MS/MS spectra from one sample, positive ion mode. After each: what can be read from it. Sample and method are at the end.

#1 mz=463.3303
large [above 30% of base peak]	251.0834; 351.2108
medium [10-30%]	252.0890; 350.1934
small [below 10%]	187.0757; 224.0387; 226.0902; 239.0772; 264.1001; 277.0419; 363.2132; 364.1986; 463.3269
Best ion formula, uncertain: C30H43N2O2+. A better scan would help confirm this. Observed at 10.7 min.

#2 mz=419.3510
large [above 30% of base peak]	153.0541 [C8H9O3+]
medium [10-30%]	125.0596 [C7H9O2+]; 141.0544 [C7H9O3+]; 167.0778
small [below 10%]	123.0551; 251.0920
Ion C27H47O3+, likely [M+H]+ of C27H46O3; structure open. Confidence 0.89. Observed at 10.3 min.
Possible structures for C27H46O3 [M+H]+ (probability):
  CCCCCCCCCCCCCCCCCCCCC1=CC(=O)C=C(OC)C1=O (in silico) 0.08
  COc1c(O)cc(O)cc1CCC(C)CCCC(C)CCCC(C)CCC=C(C)C 0.04
  other 0.88

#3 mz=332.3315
large [above 30% of base peak]	91.0540 [C7H7+]; 240.2666
medium [10-30%]	332.3342 [C23H42N+ (precursor)]
small [below 10%]	91.0240; 92.0568; 241.2666
[M]+ of C23H42N; a weak lead is Benzyl-dimethyl-tetradecylammonium, CCCCCCCCCCCCCC[N+](C)(C)Cc1ccccc1 or something close to it. Class: Benzene and substituted derivatives. A better scan would help confirm this. Confidence 0.57. Observed at 10.5 min.
Possible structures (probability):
  Benzyl-dimethyl-tetradecylammonium, CCCCCCCCCCCCCC[N+](C)(C)Cc1ccccc1 as [M]+ 0.57
  N-benzylhexadecan-1-amine, CCCCCCCCCCCCCCCCNCc1ccccc1 as [M+H]+ 0.04
  Piptamine(antibiotic), CCCCCCCCCCCCCCCN(C)Cc1ccccc1 as [M+H]+ 0.04
  other 0.35

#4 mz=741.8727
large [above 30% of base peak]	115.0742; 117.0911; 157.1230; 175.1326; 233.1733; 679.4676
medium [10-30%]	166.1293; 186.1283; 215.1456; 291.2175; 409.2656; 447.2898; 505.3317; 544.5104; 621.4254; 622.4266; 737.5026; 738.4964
Low-mass fragments fit 157.1230 C9H17O2+, 117.0911 C6H13O2+. Formula: undetermined. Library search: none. Observed at 10.6 min.

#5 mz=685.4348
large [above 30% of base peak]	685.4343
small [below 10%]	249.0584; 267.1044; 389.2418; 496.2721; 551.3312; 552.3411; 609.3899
Best ion formula, uncertain: C42H63NaO4P+. This ion alone may not settle the call. Observed at 11.7 min.

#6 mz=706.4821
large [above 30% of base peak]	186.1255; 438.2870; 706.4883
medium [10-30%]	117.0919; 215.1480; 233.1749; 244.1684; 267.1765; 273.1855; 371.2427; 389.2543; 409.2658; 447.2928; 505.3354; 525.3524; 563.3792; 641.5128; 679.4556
Low-mass fragments fit 117.0919 C6H13O2+. Formula: undetermined. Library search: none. Observed at 12.8 min.

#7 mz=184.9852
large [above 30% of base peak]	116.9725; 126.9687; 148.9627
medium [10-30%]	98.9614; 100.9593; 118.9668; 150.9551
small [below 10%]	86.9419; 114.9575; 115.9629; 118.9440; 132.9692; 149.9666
Reads as inorganic or metal-containing ion. Confidence 0.80. Observed at 13.7 min.

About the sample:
Organism or sample type: Mus musculus
MS platform: maXis
Study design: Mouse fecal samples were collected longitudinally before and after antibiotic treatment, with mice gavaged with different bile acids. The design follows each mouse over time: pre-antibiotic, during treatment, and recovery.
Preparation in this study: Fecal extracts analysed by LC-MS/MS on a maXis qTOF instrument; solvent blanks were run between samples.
Time: 48 hours
Material: feces
Treatment: antibiotics (ampicillin, vancomycin, neomycin, metronidazole) and bile acid gavage
Method: maXis qTOF, LC-MS/MS
Project: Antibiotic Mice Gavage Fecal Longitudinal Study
Tags: Bile Acids, Gavage Mice, Fecal Longitudinal
